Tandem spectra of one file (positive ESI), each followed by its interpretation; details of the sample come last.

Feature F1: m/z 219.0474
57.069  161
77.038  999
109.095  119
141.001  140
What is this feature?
Likely Diphenylsulfone, O=S(=O)(c1ccccc1)c1ccccc1 (C12H10O2S, [M+H]+). (p = 0.72). Observed at 20.4 min.
Fragment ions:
m/z 141.001 C6H5O2S+ (*S(=O)(=O)c1ccccc1)
m/z 77.038 C6H5+ phenyl
Possible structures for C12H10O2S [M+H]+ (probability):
Diphenylsulfone, O=S(=O)(c1ccccc1)c1ccccc1 (0.72)
none of these (0.28)

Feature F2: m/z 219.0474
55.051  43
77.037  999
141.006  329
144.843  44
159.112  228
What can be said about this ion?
Likely Diphenylsulfone, O=S(=O)(c1ccccc1)c1ccccc1 (C12H10O2S, [M+H]+). (p = 0.73). Observed at 20.4 min.
Fragment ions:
m/z 77.037 C6H5+ phenyl
Possible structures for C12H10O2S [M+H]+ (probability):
Diphenylsulfone, O=S(=O)(c1ccccc1)c1ccccc1 (0.73)
none of these (0.27)

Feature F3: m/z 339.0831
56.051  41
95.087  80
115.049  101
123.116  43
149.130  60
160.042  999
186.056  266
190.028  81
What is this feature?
C15H19N2O3S2+; most likely C15H18N2O3S2 as [M+H]+. No structure assigned. A better scan would help confirm this. (p = 0.86). Observed at 20.5 min.
Fragment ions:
m/z 160.042 C6H10NO2S+
m/z 123.116 C9H15+
m/z 115.049 C4H7N2O2+
m/z 95.087 C7H11+
Possible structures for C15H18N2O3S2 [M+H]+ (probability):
Pyochelin Methyl Ester, COC(=O)C1CSC(C2CSC(c3ccccc3O)=N2)N1C (0.30)
Thiazostatin B, CN1C(C2CSC(c3ccccc3O)=N2)SCC1(C)C(=O)O (0.18)
none of these (0.52)

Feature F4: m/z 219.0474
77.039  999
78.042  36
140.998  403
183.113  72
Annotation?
Likely Diphenylsulfone, O=S(=O)(c1ccccc1)c1ccccc1 (C12H10O2S, [M+H]+). (p = 0.83). Observed at 20.6 min.
Fragment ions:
m/z 77.039 C6H5+ phenyl
Possible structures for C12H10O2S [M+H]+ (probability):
Diphenylsulfone, O=S(=O)(c1ccccc1)c1ccccc1 (0.83)
O=S(=O)(C=C1C=CC=C1)C=C1C=CC=C1 (0.04)
none of these (0.13)

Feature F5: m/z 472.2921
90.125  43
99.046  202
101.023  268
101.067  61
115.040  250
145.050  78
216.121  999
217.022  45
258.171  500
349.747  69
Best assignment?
Candidate ion formulas, none certain: C24H42NO8+ (73% of fragment height). Observed at 20.6 min.

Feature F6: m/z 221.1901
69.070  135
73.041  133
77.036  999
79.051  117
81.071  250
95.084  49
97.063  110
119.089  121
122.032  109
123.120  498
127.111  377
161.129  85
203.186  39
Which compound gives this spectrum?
The ion is C15H25O+. A better scan would help confirm this. Much of the strong signal is not assigned to this ion. Observed at 20.6 min.

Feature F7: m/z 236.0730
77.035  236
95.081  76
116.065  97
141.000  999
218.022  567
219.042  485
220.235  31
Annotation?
The ion is C12H14NO2S+. A better scan would help confirm this. Much of the strong signal is not assigned to this ion. Observed at 20.7 min.

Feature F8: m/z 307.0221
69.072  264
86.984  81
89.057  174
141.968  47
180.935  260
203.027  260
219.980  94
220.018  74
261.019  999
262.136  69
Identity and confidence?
Best ion formula, uncertain: C13H11N2O3S2+. A better scan would help confirm this. Observed at 20.8 min.

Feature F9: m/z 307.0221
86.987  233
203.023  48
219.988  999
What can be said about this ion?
C13H11N2O3S2+; most likely C13H10N2O3S2 as [M+H]+. No structure assigned. Class: Carboxylic acids and derivatives. A better scan would help confirm this. (p = 0.93). Observed at 20.8 min.
Fragment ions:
m/z 219.988 C10H6NOS2+ (C3H5NO2 lost)
Possible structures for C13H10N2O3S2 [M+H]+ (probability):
O=C(O)C1CSC(c2csc(-c3ccccc3O)n2)=N1 (0.48)
C=COc1ccc2nc(C3=NC(C(=O)O)CS3)sc2c1 (0.05)
O=C(O)C1CSC(C=Cc2nc3ccc(O)cc3s2)=N1 (0.03)
none of these (0.44)

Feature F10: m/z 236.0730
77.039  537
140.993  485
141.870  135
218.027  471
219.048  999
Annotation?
The ion is C12H14NO2S+. A better scan would help confirm this. (p = 0.93). Observed at 20.8 min.
Fragment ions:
m/z 219.048 C12H11O2S+ (NH3 lost)
m/z 77.039 C6H5+

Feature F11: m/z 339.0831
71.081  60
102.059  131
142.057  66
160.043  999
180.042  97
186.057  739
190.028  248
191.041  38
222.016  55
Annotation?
C15H19N2O3S2+; most likely C15H18N2O3S2 as [M+H]+. No structure assigned. (p = 0.95). Observed at 20.9 min.
Fragment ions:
m/z 186.057 C8H12NO2S+
m/z 160.043 C6H10NO2S+
Possible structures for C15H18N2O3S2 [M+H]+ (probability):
Pyochelin Methyl Ester, COC(=O)C1CSC(C2CSC(c3ccccc3O)=N2)N1C (0.30)
Thiazostatin B, CN1C(C2CSC(c3ccccc3O)=N2)SCC1(C)C(=O)O (0.22)
none of these (0.48)

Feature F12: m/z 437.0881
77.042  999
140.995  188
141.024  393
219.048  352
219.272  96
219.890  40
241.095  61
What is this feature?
Likely Diphenylsulfone, O=S(=O)(c1ccccc1)c1ccccc1 (C12H10O2S, [2M+H]+). Another ion of the same compound would help confirm this. (p = 0.77). Observed at 21.0 min.
Fragment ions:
m/z 77.042 C3H9S+

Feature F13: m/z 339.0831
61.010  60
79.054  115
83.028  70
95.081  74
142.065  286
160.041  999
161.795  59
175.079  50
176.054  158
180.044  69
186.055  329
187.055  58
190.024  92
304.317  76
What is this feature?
C15H19N2O3S2+; most likely C15H18N2O3S2 as [M+H]+. No structure assigned. A better scan would help confirm this. (p = 0.71). Observed at 21.0 min.
Fragment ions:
m/z 186.055 C11H8NO2+
m/z 175.079 C8H15O2S+
m/z 142.065 C10H8N+
m/z 79.054 C6H7+
m/z 61.010 C2H5S+
Possible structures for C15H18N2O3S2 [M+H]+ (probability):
Pyochelin Methyl Ester, COC(=O)C1CSC(C2CSC(c3ccccc3O)=N2)N1C (0.27)
Thiazostatin B, CN1C(C2CSC(c3ccccc3O)=N2)SCC1(C)C(=O)O (0.17)
CCN1C(C(=O)O)CSC1C1CSC(c2ccccc2O)=N1 (0.03)
none of these (0.53)

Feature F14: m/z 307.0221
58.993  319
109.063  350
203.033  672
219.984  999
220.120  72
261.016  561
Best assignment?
C13H11N2O3S2+; most likely C13H10N2O3S2 as [M+H]+. No structure assigned. A better scan would help confirm this. (p = 0.93). Observed at 21.0 min.
Fragment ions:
m/z 261.016 C12H9N2OS2+ (CH2O2 lost)
Possible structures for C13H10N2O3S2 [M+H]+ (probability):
O=C(O)C1CSC(c2csc(-c3ccccc3O)n2)=N1 (0.48)
C=COc1ccc2nc(C3=NC(C(=O)O)CS3)sc2c1 (0.05)
O=C(O)C1CSC(C=Cc2nc3ccc(O)cc3s2)=N1 (0.03)
none of these (0.44)

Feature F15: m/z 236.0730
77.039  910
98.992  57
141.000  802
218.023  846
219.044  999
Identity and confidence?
The ion is C12H14NO2S+. A better scan would help confirm this. Observed at 21.0 min.

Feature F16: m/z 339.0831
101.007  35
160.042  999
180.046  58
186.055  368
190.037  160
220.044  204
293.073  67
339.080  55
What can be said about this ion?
C15H19N2O3S2+; most likely C15H18N2O3S2 as [M+H]+. No structure assigned. A better scan would help confirm this. (p = 0.71). Observed at 21.2 min.
Fragment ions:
m/z 339.080 C15H19N2O3S2+ (precursor)
m/z 186.055 C11H8NO2+
m/z 160.042 C6H10NO2S+
Possible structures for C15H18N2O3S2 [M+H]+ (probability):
Pyochelin Methyl Ester, COC(=O)C1CSC(C2CSC(c3ccccc3O)=N2)N1C (0.27)
Thiazostatin B, CN1C(C2CSC(c3ccccc3O)=N2)SCC1(C)C(=O)O (0.17)
CCN1C(C(=O)O)CSC1C1CSC(c2ccccc2O)=N1 (0.03)
none of these (0.53)

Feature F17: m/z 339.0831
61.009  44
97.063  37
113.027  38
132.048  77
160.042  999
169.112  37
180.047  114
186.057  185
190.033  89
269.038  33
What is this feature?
Tentatively Pyochelin Methyl Ester, COC(=O)C1CSC(C2CSC(c3ccccc3O)=N2)N1C (C15H18N2O3S2, [M+H]+). A better scan would help confirm this. (p = 0.58). Observed at 21.4 min.
Fragment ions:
m/z 190.033 C10H8NOS+
m/z 180.047 C9H10NOS+
m/z 160.042 C6H10NO2S+
m/z 132.048 C5H10NOS+
Possible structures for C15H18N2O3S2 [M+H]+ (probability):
Pyochelin Methyl Ester, COC(=O)C1CSC(C2CSC(c3ccccc3O)=N2)N1C (0.58)
Thiazostatin B, CN1C(C2CSC(c3ccccc3O)=N2)SCC1(C)C(=O)O (0.08)
none of these (0.34)

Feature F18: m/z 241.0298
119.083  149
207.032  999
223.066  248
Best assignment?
Best ion formula, uncertain: C12H10NaO2S+. Another ion of the same compound would help confirm this. Much of the strong signal is not assigned to this ion. Observed at 21.4 min.

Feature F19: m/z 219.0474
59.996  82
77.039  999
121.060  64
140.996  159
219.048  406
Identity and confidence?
Likely Diphenylsulfone, O=S(=O)(c1ccccc1)c1ccccc1 (C12H10O2S, [M+H]+). (p = 0.73). Observed at 21.5 min.
Fragment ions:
m/z 219.048 C12H11O2S+ (precursor)
m/z 77.039 C6H5+ phenyl
Possible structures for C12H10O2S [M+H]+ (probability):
Diphenylsulfone, O=S(=O)(c1ccccc1)c1ccccc1 (0.73)
none of these (0.27)

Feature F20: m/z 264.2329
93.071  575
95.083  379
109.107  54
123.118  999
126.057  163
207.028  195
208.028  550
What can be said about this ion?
Best ion formula, uncertain: C17H30NO+. Another ion of the same compound would help confirm this. (p = 0.63). Observed at 21.5 min.
Fragment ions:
m/z 123.118 C9H15+
m/z 93.071 C7H9+

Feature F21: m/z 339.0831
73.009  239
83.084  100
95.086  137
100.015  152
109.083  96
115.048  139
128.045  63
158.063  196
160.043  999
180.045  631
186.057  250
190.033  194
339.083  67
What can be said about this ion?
Tentatively Pyochelin Methyl Ester, COC(=O)C1CSC(C2CSC(c3ccccc3O)=N2)N1C (C15H18N2O3S2, [M+H]+). (p = 0.62). Observed at 21.6 min.
Fragment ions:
m/z 339.083 C15H19N2O3S2+ (precursor)
m/z 190.033 C10H8NOS+
m/z 186.057 C8H12NO2S+
m/z 160.043 C6H10NO2S+
m/z 158.063 C7H12NOS+
m/z 95.086 C7H11+
m/z 83.084 C6H11+
Possible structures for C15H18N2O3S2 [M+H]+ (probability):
Pyochelin Methyl Ester, COC(=O)C1CSC(C2CSC(c3ccccc3O)=N2)N1C (0.62)
Thiazostatin B, CN1C(C2CSC(c3ccccc3O)=N2)SCC1(C)C(=O)O (0.12)
none of these (0.26)

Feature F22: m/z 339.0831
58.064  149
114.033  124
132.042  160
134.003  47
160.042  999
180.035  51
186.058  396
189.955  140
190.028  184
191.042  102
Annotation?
Low-mass fragments fit 58.064 C3H8N+. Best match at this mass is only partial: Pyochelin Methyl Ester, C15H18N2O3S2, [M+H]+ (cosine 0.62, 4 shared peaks). Observed at 21.8 min.

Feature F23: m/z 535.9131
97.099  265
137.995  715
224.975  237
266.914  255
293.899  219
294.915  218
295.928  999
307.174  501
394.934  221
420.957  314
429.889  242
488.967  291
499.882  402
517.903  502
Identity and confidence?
Neutral losses: H2O to 517.903. Low-mass fragments fit 97.099 C7H13+. Observed at 21.8 min.

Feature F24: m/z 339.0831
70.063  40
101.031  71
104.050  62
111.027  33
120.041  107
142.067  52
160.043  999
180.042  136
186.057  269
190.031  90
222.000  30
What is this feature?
C15H19N2O3S2+; most likely C15H18N2O3S2 as [M+H]+. No structure assigned. A better scan would help confirm this. (p = 0.80). Observed at 22.0 min.
Fragment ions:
m/z 190.031 C10H8NOS+
m/z 186.057 C8H12NO2S+
m/z 160.043 C6H10NO2S+
m/z 142.067 C7H12NS+
m/z 104.050 C7H6N+
Possible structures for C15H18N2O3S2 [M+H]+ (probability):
Pyochelin Methyl Ester, COC(=O)C1CSC(C2CSC(c3ccccc3O)=N2)N1C (0.30)
Thiazostatin B, CN1C(C2CSC(c3ccccc3O)=N2)SCC1(C)C(=O)O (0.16)
none of these (0.54)

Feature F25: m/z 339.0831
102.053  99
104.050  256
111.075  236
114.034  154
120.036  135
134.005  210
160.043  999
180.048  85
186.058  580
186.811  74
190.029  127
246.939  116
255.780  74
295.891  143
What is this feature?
C15H19N2O3S2+; most likely C15H18N2O3S2 as [M+H]+. No structure assigned. Class: Carboxylic acids and derivatives. A better scan would help confirm this. (p = 0.81). Observed at 22.0 min.
Fragment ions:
m/z 186.058 C8H12NO2S+
m/z 180.048 C9H10NOS+
m/z 160.043 C6H10NO2S+
m/z 134.005 C7H4NS+
m/z 104.050 C7H6N+
Possible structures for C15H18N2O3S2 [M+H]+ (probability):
Pyochelin Methyl Ester, COC(=O)C1CSC(C2CSC(c3ccccc3O)=N2)N1C (0.30)
Thiazostatin B, CN1C(C2CSC(c3ccccc3O)=N2)SCC1(C)C(=O)O (0.18)
none of these (0.52)

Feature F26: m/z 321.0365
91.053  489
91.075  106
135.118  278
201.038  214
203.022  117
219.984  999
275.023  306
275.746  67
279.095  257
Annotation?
C14H13N2O3S2+; most likely C14H12N2O3S2 as [M+H]+. No structure assigned. A better scan would help confirm this. (p = 0.92). Observed at 22.1 min.
Fragment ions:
m/z 91.053 C7H7+
Possible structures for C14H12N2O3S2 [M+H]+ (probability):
CC1(C(=O)O)CSC(c2csc(-c3ccccc3O)n2)=N1 (in silico) (0.14)
none of these (0.86)

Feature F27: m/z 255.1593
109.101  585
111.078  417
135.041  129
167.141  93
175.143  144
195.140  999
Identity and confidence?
Neutral losses: C6H10O4 to 109.101. Low-mass fragments fit 109.101 C8H13+. Observed at 22.2 min.

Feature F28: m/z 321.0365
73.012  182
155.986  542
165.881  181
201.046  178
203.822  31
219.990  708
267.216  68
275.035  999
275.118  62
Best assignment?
C14H13N2O3S2+; most likely C14H12N2O3S2 as [M+H]+. No structure assigned. A better scan would help confirm this. (p = 0.91). Observed at 22.2 min.
Fragment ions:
m/z 219.990 C10H6NOS2+
m/z 73.012 C3H5S+
Possible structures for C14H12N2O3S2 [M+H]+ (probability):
CC1(C(=O)O)CSC(c2csc(-c3ccccc3O)n2)=N1 (in silico) (0.14)
none of these (0.86)

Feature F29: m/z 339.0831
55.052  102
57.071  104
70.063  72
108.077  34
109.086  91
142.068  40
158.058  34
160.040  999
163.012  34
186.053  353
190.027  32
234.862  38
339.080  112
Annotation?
Tentatively Pyochelin Methyl Ester, COC(=O)C1CSC(C2CSC(c3ccccc3O)=N2)N1C or a related isomer (C15H18N2O3S2, [M+H]+). (p = 0.59). Observed at 22.2 min.
Fragment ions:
m/z 339.080 C15H19N2O3S2+ (precursor)
m/z 160.040 C9H6NO2+
m/z 142.068 C7H12NS+
m/z 57.071 C4H9+
m/z 55.052 C4H7+
Possible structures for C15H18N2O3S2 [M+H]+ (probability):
Pyochelin Methyl Ester, COC(=O)C1CSC(C2CSC(c3ccccc3O)=N2)N1C (0.22)
Thiazostatin B, CN1C(C2CSC(c3ccccc3O)=N2)SCC1(C)C(=O)O (0.08)
none of these (0.70)

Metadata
Species: Streptomyces sp.
MS platform: 6530A Q-TOF LC/MS
Study design: Extracts of environmental Streptomyces and Nocardia actinobacterial isolates from Mexico were profiled by LC-MS/MS for natural products discovery. The design is a survey of isolates without treatment groups.
Strain: KL109B
Latitude and longitude as deposited: 18.06 N, 89.48 W
Study: Mexican Actinobacterial Isolates
